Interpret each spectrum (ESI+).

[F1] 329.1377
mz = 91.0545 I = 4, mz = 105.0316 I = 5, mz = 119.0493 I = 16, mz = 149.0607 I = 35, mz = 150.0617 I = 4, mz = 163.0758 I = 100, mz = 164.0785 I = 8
[M+H]+ of C19H20O5; best candidate, uncertain: 2-(2-benzoyloxyethoxy)ethyl 4-methylbenzoate, Cc1ccc(C(=O)OCCOCCOC(=O)c2ccccc2)cc1. tR 5.7 min.
Peak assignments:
- 163.0758 C10H11O2+
- 149.0607 C9H9O2+
- 119.0493 C8H7O+
- 91.0545 C7H7+
Chance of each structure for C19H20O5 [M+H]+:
- 0.61 2-(2-benzoyloxyethoxy)ethyl 4-methylbenzoate, Cc1ccc(C(=O)OCCOCCOC(=O)c2ccccc2)cc1
- 0.39 other

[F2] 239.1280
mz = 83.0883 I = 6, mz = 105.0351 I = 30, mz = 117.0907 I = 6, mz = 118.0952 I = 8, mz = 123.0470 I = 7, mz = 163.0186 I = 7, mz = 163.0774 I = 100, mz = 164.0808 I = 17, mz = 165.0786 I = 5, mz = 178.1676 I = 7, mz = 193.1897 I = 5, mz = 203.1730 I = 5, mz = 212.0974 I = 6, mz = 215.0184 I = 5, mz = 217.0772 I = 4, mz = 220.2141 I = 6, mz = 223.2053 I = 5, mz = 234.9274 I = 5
The ion is C13H19O4+. This scan alone may not settle the call. Some main peaks are unassigned, so the spectrum may be mixed. tR 5.7 min.

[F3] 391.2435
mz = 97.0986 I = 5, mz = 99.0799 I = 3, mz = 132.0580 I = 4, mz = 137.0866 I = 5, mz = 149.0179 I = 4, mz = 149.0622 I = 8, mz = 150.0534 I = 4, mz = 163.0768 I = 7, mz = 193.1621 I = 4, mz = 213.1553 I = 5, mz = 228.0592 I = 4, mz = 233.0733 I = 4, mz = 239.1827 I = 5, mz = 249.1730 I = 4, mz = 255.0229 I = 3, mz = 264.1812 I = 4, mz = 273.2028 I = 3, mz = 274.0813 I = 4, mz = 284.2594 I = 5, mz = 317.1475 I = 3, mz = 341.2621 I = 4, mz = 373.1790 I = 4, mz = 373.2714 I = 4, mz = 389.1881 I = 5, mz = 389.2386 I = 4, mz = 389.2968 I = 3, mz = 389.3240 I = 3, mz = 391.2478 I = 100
Best ion formula, uncertain: C23H35O5+. This scan alone may not settle the call. tR 5.8 min.

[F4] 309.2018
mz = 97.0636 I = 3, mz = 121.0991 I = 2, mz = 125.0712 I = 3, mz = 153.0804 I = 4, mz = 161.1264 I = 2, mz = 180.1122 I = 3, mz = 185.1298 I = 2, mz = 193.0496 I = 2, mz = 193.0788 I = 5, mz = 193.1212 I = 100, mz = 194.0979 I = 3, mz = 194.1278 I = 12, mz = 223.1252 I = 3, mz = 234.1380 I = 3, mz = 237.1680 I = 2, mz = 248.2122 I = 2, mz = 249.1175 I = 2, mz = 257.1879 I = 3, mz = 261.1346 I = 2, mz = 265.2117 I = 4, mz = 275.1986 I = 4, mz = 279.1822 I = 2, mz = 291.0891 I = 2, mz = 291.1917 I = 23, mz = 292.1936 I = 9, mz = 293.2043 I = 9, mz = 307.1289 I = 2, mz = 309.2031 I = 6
Tentatively the lipid FA 18:4;O2 (C18H28O4, [M+H]+). This scan alone may not settle the call. tR 5.8 min.
Peak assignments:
- 309.2031 C18H29O4+ (precursor)
- 193.1212 C12H17O2+

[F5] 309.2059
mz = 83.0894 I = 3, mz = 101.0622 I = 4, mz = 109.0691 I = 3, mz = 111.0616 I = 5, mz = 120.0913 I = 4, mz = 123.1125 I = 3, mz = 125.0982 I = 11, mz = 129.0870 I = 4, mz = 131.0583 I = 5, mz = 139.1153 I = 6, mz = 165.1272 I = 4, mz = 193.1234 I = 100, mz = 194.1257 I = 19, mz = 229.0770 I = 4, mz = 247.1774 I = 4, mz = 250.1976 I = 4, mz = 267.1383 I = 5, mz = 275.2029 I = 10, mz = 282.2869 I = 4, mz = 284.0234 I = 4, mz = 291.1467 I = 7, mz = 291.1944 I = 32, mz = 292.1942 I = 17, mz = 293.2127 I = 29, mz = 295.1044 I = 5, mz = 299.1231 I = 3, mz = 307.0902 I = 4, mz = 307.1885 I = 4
Tentatively the lipid FA 18:4;O2 (C18H28O4, [M+H]+). This scan alone may not settle the call. tR 5.8 min.
Peak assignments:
- 291.1944 C18H27O3+ (H2O lost)
- 193.1234 C12H17O2+

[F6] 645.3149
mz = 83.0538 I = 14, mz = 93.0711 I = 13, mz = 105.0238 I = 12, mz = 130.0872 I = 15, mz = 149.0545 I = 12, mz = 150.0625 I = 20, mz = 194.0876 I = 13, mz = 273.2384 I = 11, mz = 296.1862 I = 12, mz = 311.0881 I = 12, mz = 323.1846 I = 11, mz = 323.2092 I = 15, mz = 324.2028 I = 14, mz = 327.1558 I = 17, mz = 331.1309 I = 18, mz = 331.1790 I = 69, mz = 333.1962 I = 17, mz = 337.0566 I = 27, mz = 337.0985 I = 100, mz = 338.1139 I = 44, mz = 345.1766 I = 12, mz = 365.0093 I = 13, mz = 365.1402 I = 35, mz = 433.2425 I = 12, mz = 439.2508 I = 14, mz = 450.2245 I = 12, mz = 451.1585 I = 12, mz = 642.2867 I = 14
Low-mass fragments fit 93.0711 C7H9+. tR 5.8 min.

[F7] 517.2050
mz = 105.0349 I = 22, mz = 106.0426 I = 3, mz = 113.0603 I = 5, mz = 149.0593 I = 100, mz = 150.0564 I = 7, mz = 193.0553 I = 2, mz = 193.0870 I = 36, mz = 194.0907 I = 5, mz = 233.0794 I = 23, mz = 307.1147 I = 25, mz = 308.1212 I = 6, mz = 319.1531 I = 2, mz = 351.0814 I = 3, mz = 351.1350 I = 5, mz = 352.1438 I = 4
Best ion formula, uncertain: C27H33O10+. Class: Benzene and substituted derivatives. This scan alone may not settle the call. tR 5.8 min.
Peak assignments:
- 351.1350 C25H19O2+
- 307.1147 C16H19O6+
- 233.0794 C13H13O4+
- 193.0870 C11H13O3+
- 149.0593 C9H9O2+
- 113.0603 C6H9O2+
- 105.0349 C7H5O+
Chance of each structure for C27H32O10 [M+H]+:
- 0.12 O=C(CCCC(=O)OCCOCCOC(=O)c1ccccc1)OCCOCCOC(=O)c1ccccc1 (in silico)
- 0.03 CC(C)(C(=O)OCCOCCOC(=O)c1ccccc1)C(=O)OCCOCCOC(=O)c1ccccc1 (in silico)
- 0.85 other

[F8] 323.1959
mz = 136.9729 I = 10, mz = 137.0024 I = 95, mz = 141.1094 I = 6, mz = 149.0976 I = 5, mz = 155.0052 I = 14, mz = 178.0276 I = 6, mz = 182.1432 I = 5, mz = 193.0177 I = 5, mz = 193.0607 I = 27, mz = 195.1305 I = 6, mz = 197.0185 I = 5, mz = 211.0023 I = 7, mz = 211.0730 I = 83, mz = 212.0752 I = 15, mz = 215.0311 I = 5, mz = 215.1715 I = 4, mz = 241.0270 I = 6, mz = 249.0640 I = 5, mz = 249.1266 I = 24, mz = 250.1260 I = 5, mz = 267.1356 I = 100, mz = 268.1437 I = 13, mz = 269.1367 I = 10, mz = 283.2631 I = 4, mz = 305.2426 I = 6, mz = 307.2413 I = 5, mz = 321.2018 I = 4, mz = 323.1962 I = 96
[M+H]+ of C15H31O5P; best candidate, uncertain: butyl 3-dibutoxyphosphorylpropanoate, CCCCOC(=O)CCP(=O)(OCCCC)OCCCC. This scan alone may not settle the call. tR 5.8 min.
Peak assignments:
- 323.1962 C15H32O5P+ (precursor)
- 267.1356 C11H24O5P+ (C4H8 lost)
- 249.1266 C11H22O4P+ (C4H10O lost)
- 211.0730 C7H16O5P+
- 193.0607 C7H14O4P+
- 149.0976 C10H13O+
Chance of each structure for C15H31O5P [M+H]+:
- 0.67 butyl 3-dibutoxyphosphorylpropanoate, CCCCOC(=O)CCP(=O)(OCCCC)OCCCC
- 0.33 other

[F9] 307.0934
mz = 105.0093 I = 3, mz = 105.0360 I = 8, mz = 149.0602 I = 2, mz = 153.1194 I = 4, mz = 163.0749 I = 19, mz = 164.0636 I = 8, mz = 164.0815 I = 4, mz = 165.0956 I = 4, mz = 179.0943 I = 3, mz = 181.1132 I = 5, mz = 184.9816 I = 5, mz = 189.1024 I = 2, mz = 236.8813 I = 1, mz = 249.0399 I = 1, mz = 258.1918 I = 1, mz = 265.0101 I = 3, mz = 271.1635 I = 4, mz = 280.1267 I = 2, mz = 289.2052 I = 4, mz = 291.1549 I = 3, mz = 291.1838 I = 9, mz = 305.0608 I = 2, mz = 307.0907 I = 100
Best ion formula, uncertain: C17H16NaO4+. This scan alone may not settle the call. tR 5.8 min.

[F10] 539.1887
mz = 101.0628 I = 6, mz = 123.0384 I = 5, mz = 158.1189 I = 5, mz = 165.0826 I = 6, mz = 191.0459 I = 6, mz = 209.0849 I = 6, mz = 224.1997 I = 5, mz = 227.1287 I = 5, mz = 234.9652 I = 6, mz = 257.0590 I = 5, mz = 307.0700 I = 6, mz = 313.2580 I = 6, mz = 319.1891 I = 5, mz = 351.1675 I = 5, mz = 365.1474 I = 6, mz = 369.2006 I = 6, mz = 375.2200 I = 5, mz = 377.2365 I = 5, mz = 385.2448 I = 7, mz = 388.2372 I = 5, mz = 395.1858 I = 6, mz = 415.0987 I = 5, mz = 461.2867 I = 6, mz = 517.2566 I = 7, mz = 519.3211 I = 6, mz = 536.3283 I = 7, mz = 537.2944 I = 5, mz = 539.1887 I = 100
The ion is C27H32NaO10+. This ion alone may not settle the call. tR 5.8 min.

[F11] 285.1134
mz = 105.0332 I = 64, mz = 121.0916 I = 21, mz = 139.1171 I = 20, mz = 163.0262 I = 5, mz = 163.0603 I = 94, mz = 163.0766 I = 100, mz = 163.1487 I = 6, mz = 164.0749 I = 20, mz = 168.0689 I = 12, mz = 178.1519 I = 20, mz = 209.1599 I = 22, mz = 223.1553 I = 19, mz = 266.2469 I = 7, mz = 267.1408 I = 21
[M+H]+ of C17H16O4; best candidate, uncertain: CC(COC(=O)c1ccccc1)OC(=O)c1ccccc1. tR 5.9 min.

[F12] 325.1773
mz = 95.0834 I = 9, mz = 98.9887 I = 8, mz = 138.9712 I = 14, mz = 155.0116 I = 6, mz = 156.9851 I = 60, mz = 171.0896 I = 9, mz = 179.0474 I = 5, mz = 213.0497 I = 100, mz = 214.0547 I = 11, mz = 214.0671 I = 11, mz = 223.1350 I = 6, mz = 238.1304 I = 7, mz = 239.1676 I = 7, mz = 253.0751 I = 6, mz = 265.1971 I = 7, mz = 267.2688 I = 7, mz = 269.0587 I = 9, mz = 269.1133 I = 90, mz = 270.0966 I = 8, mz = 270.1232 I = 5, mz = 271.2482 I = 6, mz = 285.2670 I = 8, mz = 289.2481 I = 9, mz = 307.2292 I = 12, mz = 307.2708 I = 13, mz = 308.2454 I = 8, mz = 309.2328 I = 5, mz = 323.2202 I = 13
Best ion formula, uncertain: C14H30O6P+. This scan alone may not settle the call. tR 5.9 min.

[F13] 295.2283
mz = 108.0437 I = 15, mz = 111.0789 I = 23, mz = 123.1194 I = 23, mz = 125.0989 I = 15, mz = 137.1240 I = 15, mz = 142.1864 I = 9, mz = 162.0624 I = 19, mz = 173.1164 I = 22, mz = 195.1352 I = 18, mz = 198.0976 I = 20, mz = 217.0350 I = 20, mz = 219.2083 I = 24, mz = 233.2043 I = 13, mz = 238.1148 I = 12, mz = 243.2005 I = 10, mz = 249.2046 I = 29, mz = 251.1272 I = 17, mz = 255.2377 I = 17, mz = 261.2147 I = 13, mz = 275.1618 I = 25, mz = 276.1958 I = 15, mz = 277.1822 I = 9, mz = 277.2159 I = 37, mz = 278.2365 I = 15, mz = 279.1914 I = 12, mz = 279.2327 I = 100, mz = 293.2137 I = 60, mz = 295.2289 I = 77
Best ion formula, uncertain: C18H31O3+. tR 5.9 min.

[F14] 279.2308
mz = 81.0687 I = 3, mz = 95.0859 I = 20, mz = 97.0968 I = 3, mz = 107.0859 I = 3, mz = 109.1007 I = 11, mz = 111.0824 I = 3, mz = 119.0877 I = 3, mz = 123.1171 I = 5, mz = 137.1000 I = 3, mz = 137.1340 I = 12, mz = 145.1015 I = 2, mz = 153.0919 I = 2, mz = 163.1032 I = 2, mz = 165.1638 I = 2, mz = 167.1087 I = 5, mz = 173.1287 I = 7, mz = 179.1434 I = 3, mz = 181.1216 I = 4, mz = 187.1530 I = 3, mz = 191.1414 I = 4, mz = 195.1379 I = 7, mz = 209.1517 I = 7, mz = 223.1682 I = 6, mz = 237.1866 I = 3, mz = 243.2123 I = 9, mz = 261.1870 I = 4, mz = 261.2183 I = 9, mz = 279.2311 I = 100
The ion is C18H31O2+. tR 5.9 min.
Peak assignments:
- 279.2311 C18H31O2+ (precursor)
- 243.2123 C18H27+ (2 H2O lost)
- 237.1866 C15H25O2+ (C3H6 lost)
- 223.1682 C14H23O2+ (C4H8 lost)
- 209.1517 C13H21O2+ (C5H10 lost)
- 195.1379 C12H19O2+ (C6H12 lost)
- 191.1414 C13H19O+ (C5H12O lost)
- 181.1216 C11H17O2+ (C7H14 lost)
- 179.1434 C12H19O+
- 165.1638 C12H21+
- 153.0919 C9H13O2+
- 145.1015 C11H13+
- 137.1340 C10H17+
- 123.1171 C9H15+
- 109.1007 C8H13+
- 107.0859 C8H11+
- 95.0859 C7H11+
- 81.0687 C6H9+

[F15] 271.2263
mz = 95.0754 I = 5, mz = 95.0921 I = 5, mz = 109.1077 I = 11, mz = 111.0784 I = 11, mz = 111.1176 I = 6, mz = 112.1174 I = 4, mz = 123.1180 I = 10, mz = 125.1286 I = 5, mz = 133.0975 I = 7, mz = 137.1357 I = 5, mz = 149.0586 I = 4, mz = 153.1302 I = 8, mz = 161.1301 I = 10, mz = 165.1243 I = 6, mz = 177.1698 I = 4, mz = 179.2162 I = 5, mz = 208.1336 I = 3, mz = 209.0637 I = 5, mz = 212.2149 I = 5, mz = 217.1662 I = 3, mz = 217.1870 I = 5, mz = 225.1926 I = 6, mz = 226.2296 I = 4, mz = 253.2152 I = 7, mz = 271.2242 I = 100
Best ion formula, uncertain: C16H31O3+. This scan alone may not settle the call. tR 5.9 min.

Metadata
Sample origin: Homo sapiens
Mass spectrometer: maXis
Treatment: decomposition of donor body outdoors
Extract: 80% methanol
Method: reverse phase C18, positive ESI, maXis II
Material: skin swab
Clinical group: deceased
Dataset: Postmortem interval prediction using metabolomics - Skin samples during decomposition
